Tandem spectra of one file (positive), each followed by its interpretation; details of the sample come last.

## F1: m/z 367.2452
[81.0704,97] C6H9+, [95.0861,92] C7H11+, [97.0649,44] C6H9O+, [105.0338,56] C7H5O+, [107.0858,89] C8H11+, [109.1014,60] C8H13+, [111.0806,47] C7H11O+, [119.0856,58] C9H11+, [121.1013,64] C9H13+, [123.0805,61] C8H11O+, [125.0962,56] C8H13O+, [133.1013,87] C10H13+, [135.1167,55] C10H15+, [137.0961,46] C9H13O+, [149.0597,229] C9H9O2+, [149.0958,47] C10H13O+, [161.0960,53] C11H13O+, [187.1123,50] C13H15O+ (loss of C6H21NaO4), [201.1121,75] C10H17O4+ (loss of C9H19NaO), [275.2003,48] C18H27O2+ (loss of CH9NaO3), [301.6877,46], [303.1577,49], [317.1743,70], [331.1888,55], [331.2270,51], [349.2013,49], [349.2377,73], [367.2458,999] C19H36NaO5+ (precursor)
Annotation: Tentatively the lipid FA 18:1;O3 methyl ester (C19H36O5, [M+Na]+). Another ion of the same compound would help confirm this. (p = 0.50). Eluted at 544 s.

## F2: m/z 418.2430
[101.0600,36], [111.0443,115] C6H7O2+, [129.0547,98] C6H9O3+, [147.0652,38], [183.1015,50] C10H15O3+, [201.1120,395] C10H17O4+, [273.1694,59] C14H25O5+ (loss of C6H11NO3), [401.2165,999] C20H33O8+ (loss of NH3)
Annotation: Likely (AA-BD)2 cylic, O=C1CCCCC(=O)OCCCCOC(=O)CCCCC(=O)OCCCCO1 (C20H32O8, [M+NH4]+). (p = 0.70). Eluted at 548 s.
Structure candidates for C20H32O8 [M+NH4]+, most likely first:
(AA-BD)2 cylic, O=C1CCCCC(=O)OCCCCOC(=O)CCCCC(=O)OCCCCO1 (70%)
something else (30%)

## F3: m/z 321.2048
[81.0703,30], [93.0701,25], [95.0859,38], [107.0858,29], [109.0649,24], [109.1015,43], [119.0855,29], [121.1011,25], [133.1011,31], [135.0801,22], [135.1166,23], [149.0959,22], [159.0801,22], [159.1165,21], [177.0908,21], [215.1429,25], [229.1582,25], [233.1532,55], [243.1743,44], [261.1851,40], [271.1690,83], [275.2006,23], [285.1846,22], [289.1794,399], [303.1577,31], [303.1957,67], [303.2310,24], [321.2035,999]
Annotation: Neutral losses: H2O to 303.1957, CH4O to 289.1794, C2H4O2 to 261.1851. Ranked ion formulas (unconfirmed): C19H29O4+, score 0.85. Assuming C19H29O4+: main product ions: 303.1957 C19H27O3+, 289.1794 C18H25O3+, 285.1846 C19H25O2+, 275.2006 C18H27O2+, 271.1690 C18H23O2+, 261.1851 C17H25O2+, 243.1743 C17H23O+, 233.1532 C15H21O2+, 229.1582 C16H21O+, 215.1429 C15H19O+, 177.0908 C11H13O2+, 159.1165 C12H15+, 159.0801 C11H11O+, 149.0959 C10H13O+, 135.1166 C10H15+, 135.0801 C9H11O+, 133.1011 C10H13+, 121.1011 C9H13+, 119.0855 C9H11+, 109.1015 C8H13+, 109.0649 C7H9O+, 107.0858 C8H11+, 95.0859 C7H11+, 93.0701 C7H9+, 81.0703 C6H9+. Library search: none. Eluted at 557 s.

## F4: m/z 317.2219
[69.0706,150] C5H9+, [81.0704,205] C6H9+, [83.0861,176] C6H11+, [95.0861,215] C7H11+, [107.0859,252] C8H11+, [111.0443,258] C6H7O2+, [111.0807,172] C7H11O+, [115.0757,284] C6H11O2+, [125.0962,192] C8H13O+ (loss of C11H16N2O), [133.1012,186] C10H13+ (loss of C9H16N2O2), [147.1169,180] C11H15+ (loss of C8H14N2O2), [161.0960,413] C11H13O+ (loss of C8H16N2O), [165.1275,186] C11H17O+ (loss of C8H12N2O), [185.1328,153] C14H17+ (loss of C5H12N2O2), [189.1273,155] C13H17O+ (loss of C6H12N2O), [203.1066,179] C13H15O2+ (loss of C6H14N2), [216.2319,837], [220.1331,154] C13H18NO2+ (loss of C6H11N), [234.1856,160] C15H24NO+ (loss of C4H5NO), [257.1530,213], [268.1986,999], [271.1689,162] C18H23O2+ (loss of CH6N2), [276.1954,785] C17H26NO2+ (loss of C2H3N), [285.1248,153], [285.1486,209], [299.1639,295], [299.2002,335], [301.6933,165]
Annotation: Ion formula C19H29N2O2+; adduct and structure open. Another ion of the same compound would help confirm this. (p = 0.94). Eluted at 563 s.

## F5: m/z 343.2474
[67.0548,359] C5H7+, [69.0705,308] C5H9+, [71.0861,324] C5H11+, [81.0705,757] C6H9+, [83.0860,457] C6H11+, [93.0702,329] C7H9+, [95.0495,299] C6H7O+, [95.0859,999] C7H11+, [97.1015,303] C7H13+, [99.0808,601] C6H11O+, [107.0857,453] C8H11+, [109.1014,893] C8H13+, [119.0858,485] C9H11+, [121.1013,693] C9H13+, [125.0962,360] C8H13O+, [133.1011,384] C10H13+, [135.1167,362] C10H15+, [137.0960,291] C9H13O+, [141.0908,325] C8H13O2+, [155.1063,313] C9H15O2+ (loss of C10H20O3), [159.1167,298] C12H15+ (loss of C7H20O5), [196.1413,294], [215.1792,294] C16H23+ (loss of C3H12O5), [251.2004,431] C16H27O2+ (loss of C3H8O3), [297.1850,325], [307.2266,720] C19H31O3+ (loss of 2 H2O), [325.1794,436], [325.2365,838]
Annotation: Likely formula C19H34O5 ([M+H]+, ion C19H35O5+). (p = 0.83). Eluted at 554 s.

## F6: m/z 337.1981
[69.0705,28] C5H9+, [81.0704,59] C6H9+, [93.0702,39] C7H9+, [95.0860,56] C7H11+, [107.0859,45] C8H11+, [109.0648,31] C7H9O+, [109.1014,55] C8H13+, [119.0855,34] C9H11+, [121.1013,66] C9H13+, [123.0804,38] C8H11O+, [123.1168,33] C9H15+, [133.1009,33] C10H13+, [135.1168,37] C10H15+, [145.1012,32] C11H13+ (loss of C6H17NaO5), [147.1167,28] C11H15+ (loss of C6H15NaO5), [149.0958,31] C10H13O+ (loss of C7H17NaO4), [159.1165,36] C12H15+ (loss of C5H15NaO5), [163.1113,28] C11H15O+ (loss of C6H15NaO4), [175.1479,39] C13H19+ (loss of C4H11NaO5), [259.1687,37] C17H23O2+ (loss of H7NaO3), [277.1787,37] C15H26NaO3+ (loss of C2H4O2), [287.1641,43], [301.2155,66], [305.1742,56], [305.2106,28], [319.1897,47], [319.2263,102], [337.1982,999] C17H30NaO5+ (precursor)
Annotation: Best ion formula, uncertain: C17H30NaO5+. (p = 0.61). Eluted at 565 s.

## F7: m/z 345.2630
[67.0549,196] C5H7+, [69.0705,233] C5H9+, [81.0704,366] C6H9+, [85.1017,490] C6H13+, [93.0702,242] C7H9+, [95.0859,573] C7H11+, [97.0653,167] C6H9O+, [97.1016,160] C7H13+, [99.0808,192] C6H11O+, [107.0859,245] C8H11+, [109.1014,207] C8H13+, [113.0963,859] C7H13O+, [121.1013,463] C9H13+, [125.0961,187] C8H13O+, [139.1117,421] C9H15O+, [147.1167,222] C11H15+ (loss of C8H22O5), [149.0959,247] C10H13O+ (loss of C9H24O4), [157.1221,225] C9H17O2+ (loss of C10H20O3), [165.1273,282] C11H17O+ (loss of C8H20O4), [183.1377,173] C11H19O2+ (loss of C8H18O3), [185.1172,258] C10H17O3+ (loss of C9H20O2), [215.8061,540], [217.1430,284] C11H21O4+ (loss of C8H16O), [259.2051,167] C18H27O+ (loss of CH10O4), [277.2159,999] C18H29O2+ (loss of CH8O3), [295.2262,546] C18H31O3+ (loss of CH6O2), [309.2420,832] C19H33O3+ (loss of 2 H2O), [327.2524,202]
Annotation: Tentatively the lipid FA 18:1;O3 methyl ester (C19H36O5, [M+H]+). (p = 0.53). Eluted at 579 s.

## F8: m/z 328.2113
[57.0706,39], [71.0861,359] C5H11+, [95.0859,62] C7H11+, [99.0808,346] C6H11O+, [101.0236,112] C4H5O3+, [109.1015,108] C8H13+, [113.0963,81] C7H13O+, [123.0804,43] C8H11O+, [137.0960,60] C9H13O+ (loss of C8H17NO4), [140.1069,56], [141.0909,46] C8H13O2+ (loss of C9H17NO3), [141.1272,36], [155.1065,298] C9H15O2+ (loss of C8H15NO3), [158.1174,79] C8H16NO2+ (loss of C9H14O3), [167.1066,97] C10H15O2+ (loss of C7H15NO3), [176.1280,38], [185.1170,100] C10H17O3+ (loss of C7H13NO2), [211.1693,163] C13H23O2+ (loss of C4H7NO3), [220.9267,56], [223.2055,50] C15H27O+ (loss of C2H3NO4), [251.2003,102] C16H27O2+ (loss of CH3NO3), [265.1795,70] C16H25O3+ (loss of CH5NO2), [278.1827,37], [283.2263,36], [293.2106,56], [296.1272,37], [296.2211,60], [311.1848,999] C17H27O5+ (loss of NH3)
Annotation: Likely formula C17H26O5 ([M+NH4]+, ion C17H30NO5+). (p = 0.85). Eluted at 554 s.

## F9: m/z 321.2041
[81.0704,27] C6H9+, [95.0859,41] C7H11+, [107.0858,39] C8H11+, [109.1014,37] C8H13+, [119.0855,24] C9H11+, [121.1011,25] C9H13+, [123.1171,26] C9H15+ (loss of C8H15NaO4), [133.1011,37] C10H13+ (loss of C7H17NaO4), [137.0958,20] C9H13O+ (loss of C8H17NaO3), [145.1009,20] C11H13+ (loss of C6H17NaO4), [147.1164,25] C11H15+ (loss of C6H15NaO4), [149.0960,22] C10H13O+ (loss of C7H17NaO3), [151.1115,36] C10H15O+ (loss of C7H15NaO3), [159.1166,23] C12H15+ (loss of C5H15NaO4), [163.1116,27] C11H15O+ (loss of C6H15NaO3), [165.1272,19] C11H17O+ (loss of C6H13NaO3), [173.1323,24] C13H17+ (loss of C4H13NaO4), [187.1478,20] C14H19+ (loss of C3H11NaO4), [191.1427,39] C13H19O+ (loss of C4H11NaO3), [219.1377,70] C14H19O2+ (loss of C3H11NaO2), [243.1742,21] C17H23O+ (loss of H7NaO3), [261.1843,22] C17H25O2+ (loss of H5NaO2), [271.1686,37], [289.1796,120], [289.2146,42], [303.1943,46] C17H28NaO3+ (loss of H2O), [303.2310,47], [321.2036,999] C17H30NaO4+ (precursor)
Annotation: Best ion formula, uncertain: C17H30NaO4+. Another ion of the same compound would help confirm this. (p = 0.51). Eluted at 585 s.

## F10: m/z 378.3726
[69.0706,21] C5H9+, [72.0814,34] C4H10N+, [81.0705,23] C6H9+, [83.0861,16], [86.0969,269] C5H12N+, [95.0861,22] C7H11+, [97.1016,18] C7H13+, [100.1125,198] C6H14N+, [121.1013,14], [125.0964,14], [196.2059,16], [210.2214,421] C14H28N+ (loss of C11H20O), [216.2410,213], [301.6862,25], [361.2015,25], [374.8397,16], [378.3734,999] C25H48NO+ (precursor)
Annotation: Best ion formula, uncertain: C25H48NO+. (p = 0.69). Eluted at 549 s.

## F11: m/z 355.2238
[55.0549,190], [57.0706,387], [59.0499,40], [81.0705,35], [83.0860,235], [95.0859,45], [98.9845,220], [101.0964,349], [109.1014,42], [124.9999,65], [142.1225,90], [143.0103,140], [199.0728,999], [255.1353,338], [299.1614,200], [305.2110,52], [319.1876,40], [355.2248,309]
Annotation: Neutral losses: C4H8 to 299.1614. Fragments with one fitting formula: 142.1225 C8H16NO+, 101.0964 C6H13O+, 83.0860 C6H11+. No formula scored well. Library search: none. Eluted at 598 s.

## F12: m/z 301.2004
[81.0704,42] C6H9+, [95.0859,76] C7H11+, [97.0652,38], [107.0858,61] C8H11+ (loss of C8H18O5), [113.0600,46] C6H9O2+ (loss of C10H20O3), [125.0598,48] C7H9O2+ (loss of C9H20O3), [149.1324,48] C11H17+ (loss of C5H12O5), [167.1429,375] C11H19O+ (loss of C5H10O4), [173.1323,50] C13H17+ (loss of C3H12O5), [181.1584,39], [191.1430,44] C13H19O+ (loss of C3H10O4), [201.1273,66] C14H17O+ (loss of C2H12O4), [209.1534,82] C13H21O2+ (loss of C3H8O3), [218.0391,48], [219.1377,79] C14H19O2+ (loss of C2H10O3), [237.1482,263] C14H21O3+ (loss of C2H8O2), [241.1797,42] C14H25O3+ (loss of C2H4O2), [255.1588,999] C14H23O4+ (loss of C2H6O), [269.1746,81] C15H25O4+ (loss of CH4O)
Annotation: Likely formula C16H28O5 ([M+H]+, ion C16H29O5+). (p = 0.88). Eluted at 559 s.

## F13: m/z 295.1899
[57.0706,143] C4H9+, [67.0548,154] C5H7+, [69.0705,213] C5H9+, [71.0861,166] C5H11+, [81.0704,230] C6H9+, [83.0860,178] C6H11+, [93.0703,200] C7H9+, [95.0859,258] C7H11+, [97.1015,151] C7H13+ (loss of C10H14O4), [99.0808,187] C6H11O+ (loss of C11H16O3), [107.0858,271] C8H11+ (loss of C9H16O4), [109.1014,227] C8H13+ (loss of C9H14O4), [111.0809,135] C7H11O+ (loss of C10H16O3), [119.0857,180] C9H11+ (loss of C8H16O4), [121.1012,220] C9H13+ (loss of C8H14O4), [125.0960,137] C8H13O+ (loss of C9H14O3), [133.1011,255] C10H13+ (loss of C7H14O4), [135.1168,170] C10H15+ (loss of C7H12O4), [137.0597,346] C8H9O2+ (loss of C9H18O2), [147.1167,148] C11H15+ (loss of C6H12O4), [151.1115,160] C10H15O+ (loss of C7H12O3), [179.1063,196] C11H15O2+ (loss of C6H12O2), [235.1689,349] C15H23O2+ (loss of C2H4O2), [249.1850,149] C16H25O2+ (loss of CH2O2), [263.1641,546] C16H23O3+ (loss of CH4O), [277.1794,695] C17H25O3+ (loss of H2O), [277.2158,999], [295.1895,576] C17H27O4+ (precursor)
Annotation: Ion formula C17H27O4+; adduct and structure open. (p = 0.98). Eluted at 574 s.

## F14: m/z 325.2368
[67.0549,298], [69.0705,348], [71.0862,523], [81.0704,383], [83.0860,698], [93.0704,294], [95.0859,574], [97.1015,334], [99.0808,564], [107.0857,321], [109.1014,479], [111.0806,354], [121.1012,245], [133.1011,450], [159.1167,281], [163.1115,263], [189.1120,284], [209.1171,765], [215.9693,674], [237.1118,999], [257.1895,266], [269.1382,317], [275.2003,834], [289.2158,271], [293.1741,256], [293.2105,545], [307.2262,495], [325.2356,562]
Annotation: Neutral losses: H2O to 307.2262, CH4O to 293.2105, 2 H2O to 289.2158. Fragments with one fitting formula: 163.1115 C11H15O+, 133.1011 C10H13+, 121.1012 C9H13+, 111.0806 C7H11O+, 109.1014 C8H13+, 107.0857 C8H11+, 99.0808 C6H11O+, 97.1015 C7H13+, 95.0859 C7H11+, 93.0704 C7H9+, 83.0860 C6H11+, 81.0704 C6H9+. No formula scored well. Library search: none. Eluted at 580 s.

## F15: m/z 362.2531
[55.0549,54] C4H7+, [69.0705,94] C5H9+, [83.0861,307] C6H11+, [97.1016,148] C7H13+, [107.0858,64] C8H11+, [111.0807,342] C7H11O+, [121.1013,50] C9H13+, [125.0601,42] C7H9O2+, [125.0962,297] C8H13O+, [129.0910,129] C7H13O2+, [135.0806,53] C9H11O+, [139.0753,147] C8H11O2+, [139.1116,62] C9H15O+, [143.0703,97] C7H11O3+, [143.1066,153] C8H15O2+, [153.0908,67] C9H13O2+, [157.0859,153] C8H13O3+, [157.1223,57] C9H17O2+, [171.1014,70] C9H15O3+ (loss of C9H21NO3), [175.0965,84] C8H15O4+ (loss of C10H21NO2), [189.1120,999] C9H17O4+ (loss of C9H19NO2), [203.1276,624] C10H19O4+ (loss of C8H17NO2), [217.1431,76] C11H21O4+ (loss of C7H15NO2), [263.2003,59] C17H27O2+ (loss of CH9NO4), [295.2272,38], [321.2034,251], [331.2110,212] C17H31O6+ (loss of CH5N), [345.2276,87] C18H33O6+ (loss of NH3)
Annotation: Likely formula C18H32O6 ([M+NH4]+, ion C18H36NO6+). Class: Fatty Acyls. (p = 0.75). Eluted at 599 s.

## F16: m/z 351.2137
[67.0548,28] C5H7+, [69.0704,22] C5H9+, [81.0704,45] C6H9+, [93.0703,32] C7H9+, [95.0858,49] C7H11+, [107.0858,35] C8H11+, [109.1014,46] C8H13+, [119.0857,22] C9H11+, [121.1013,43] C9H13+, [133.1012,49] C10H13+, [136.0521,37] C8H8O2+•, [137.0961,22] C9H13O+, [145.1008,22] C11H13+, [147.1166,25] C11H15+, [149.1323,25] C11H17+, [151.1116,30] C10H15O+, [161.1326,24] C12H17+ (loss of C6H15NaO5), [163.1116,24] C11H15O+ (loss of C7H17NaO4), [171.1165,24] C13H15+ (loss of C5H17NaO5), [235.1325,21], [259.2057,33] C18H27O+ (loss of H5NaO4), [277.2157,31] C18H29O2+ (loss of H3NaO3), [291.1940,24] C16H28NaO3+ (loss of C2H4O2), [301.2153,20], [315.1936,24], [319.2257,20], [333.2417,32], [351.2139,999] C18H32NaO5+ (precursor)
Annotation: Likely formula C18H32O5 ([M+Na]+, ion C18H32NaO5+). (p = 0.78). Eluted at 593 s.

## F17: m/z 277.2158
[67.0549,74] C5H7+, [69.0705,87] C5H9+, [79.0548,84] C6H7+ (loss of C12H22O2), [81.0704,165] C6H9+ (loss of C12H20O2), [83.0861,82] C6H11+ (loss of C12H18O2), [93.0702,206] C7H9+ (loss of C11H20O2), [95.0859,175] C7H11+ (loss of C11H18O2), [105.0703,80] C8H9+ (loss of C10H20O2), [107.0858,204] C8H11+ (loss of C10H18O2), [109.1014,140] C8H13+ (loss of C10H16O2), [119.0856,95] C9H11+ (loss of C9H18O2), [121.1012,210] C9H13+ (loss of C9H16O2), [123.0806,75] C8H11O+ (loss of C10H18O), [133.1013,100] C10H13+ (loss of C8H16O2), [135.1167,203] C10H15+ (loss of C8H14O2), [137.0596,185] C8H9O2+ (loss of C10H20), [137.0960,76] C9H13O+ (loss of C9H16O), [147.1168,133] C11H15+ (loss of C7H14O2), [149.1324,192] C11H17+ (loss of C7H12O2), [161.1324,76] C12H17+ (loss of C6H12O2), [199.1481,77] C15H19+ (loss of C3H10O2), [216.1699,332], [217.1585,105] C15H21O+ (loss of C3H8O), [241.1947,77] C18H25+ (loss of 2 H2O), [245.1531,130], [259.1688,99], [259.2051,119] C18H27O+ (loss of H2O), [277.2152,999] C18H29O2+ (precursor)
Annotation: Ion formula C18H29O2+; adduct and structure open. (p = 1.00). Eluted at 581 s.

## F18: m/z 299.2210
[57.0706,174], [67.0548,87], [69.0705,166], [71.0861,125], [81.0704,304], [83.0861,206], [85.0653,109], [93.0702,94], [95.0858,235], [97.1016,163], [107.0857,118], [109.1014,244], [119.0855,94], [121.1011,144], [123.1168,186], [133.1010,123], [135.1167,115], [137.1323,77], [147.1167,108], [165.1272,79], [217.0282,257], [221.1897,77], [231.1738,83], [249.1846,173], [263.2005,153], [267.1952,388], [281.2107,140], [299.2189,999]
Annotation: Neutral losses: H2O to 281.2107, CH4O to 267.1952, 2 H2O to 263.2005. Fragments with one fitting formula: 165.1272 C11H17O+, 137.1323 C10H17+, 135.1167 C10H15+, 123.1168 C9H15+, 121.1011 C9H13+, 109.1014 C8H13+, 107.0857 C8H11+, 97.1016 C7H13+, 95.0858 C7H11+, 93.0702 C7H9+, 85.0653 C5H9O+, 83.0861 C6H11+, 81.0704 C6H9+. No formula scored well. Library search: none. Eluted at 574 s.

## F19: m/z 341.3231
[55.0549,199] C4H7+, [57.0706,808] C4H9+, [63.0270,126] C2H7S+, [67.0548,50] C5H7+, [69.0705,961] C5H9+, [71.0861,740] C5H11+, [81.0704,136] C6H9+, [83.0861,953] C6H11+, [85.1017,491] C6H13+, [93.0703,47], [95.0860,124] C7H11+, [97.1015,999] C7H13+, [109.0650,49], [109.1015,86] C8H13+, [111.1171,940] C8H15+, [121.1012,48], [125.1325,318] C9H17+, [133.1012,52], [135.1169,42], [139.1480,100] C10H19+, [145.1011,47], [181.1219,40], [263.2006,46], [273.1849,44], [291.1949,115], [301.6907,104], [323.2009,42], [323.2213,40]
Annotation: Best ion formula, uncertain: C22H45S+. (p = 0.63). Eluted at 597 s.
Structure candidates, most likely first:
1-ethylsulfanyl-3,7,11,15-tetramethylhexadec-2-ene, CCSCC=C(C)CCCC(C)CCCC(C)CCCC(C)C as [M+H]+ (21%)
CC(=CC[S+](C)C)CCCC(C)CCCC(C)CCCC(C)C as [M]+ (7%)
something else (72%)

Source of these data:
Organism listed for the study: Synechococcus and Environmental
MS platform: Q-Exactive HF
Preparation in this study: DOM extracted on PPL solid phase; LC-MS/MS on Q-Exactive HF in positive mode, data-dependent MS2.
Method: Q-Exactive HF, positive mode, MS2
Title: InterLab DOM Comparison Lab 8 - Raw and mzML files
Tags: InterLab DOM Samples
Accession: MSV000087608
